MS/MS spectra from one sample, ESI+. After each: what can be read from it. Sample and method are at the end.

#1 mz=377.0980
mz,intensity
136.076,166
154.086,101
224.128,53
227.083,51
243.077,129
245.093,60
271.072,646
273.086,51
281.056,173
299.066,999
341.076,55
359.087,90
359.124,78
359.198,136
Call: Formula candidates: C17H17N2O8+ 0.89. If right, neutral C17H16N2O8, [M+H]+. Assuming C17H17N2O8+: peaks explained: 359.087 C17H15N2O7+, 341.076 C17H13N2O6+, 299.066 C15H11N2O5+, 281.056 C15H9N2O4+, 273.086 C14H13N2O4+, 271.072 C14H11N2O4+, 245.093 C13H13N2O3+, 243.077 C13H11N2O3+, 154.086 C8H12NO2+, 136.076 C8H10NO+. Observed at 2.8 min.

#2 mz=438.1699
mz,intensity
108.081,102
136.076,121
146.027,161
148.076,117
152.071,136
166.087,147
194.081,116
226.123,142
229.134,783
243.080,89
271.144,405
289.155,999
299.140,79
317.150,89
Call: Formula candidates: C20H28N3O6S+ 0.78. If right, neutral C20H27N3O6S, [M+H]+. Assuming C20H28N3O6S+: fragments: 317.150 C17H21N2O4+, 299.140 C17H19N2O3+, 289.155 C16H21N2O3+, 271.144 C16H19N2O2+, 229.134 C14H17N2O+, 194.081 C10H12NO3+, 166.087 C9H12NO2+, 152.071 C8H10NO2+, 148.076 C9H10NO+, 146.027 C5H8NO2S+, 136.076 C8H10NO+, 108.081 C7H10N+. Observed at 3.3 min.

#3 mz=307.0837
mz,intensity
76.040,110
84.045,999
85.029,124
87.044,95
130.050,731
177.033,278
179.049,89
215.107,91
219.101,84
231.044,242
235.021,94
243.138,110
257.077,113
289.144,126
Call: Low-mass fragments fit 87.044 C4H7O2+, 85.029 C4H5O2+, 84.045 C4H6NO+, 76.040 C2H6NO2+. Observed at 0.9 min.

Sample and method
Source given for the study: environmental samples
MS platform: Q Exactive
Material: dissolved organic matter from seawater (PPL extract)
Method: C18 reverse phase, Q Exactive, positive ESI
Extract: solid phase extraction (PPL), methanol
Title: Lab ETNP 2017 and 2018
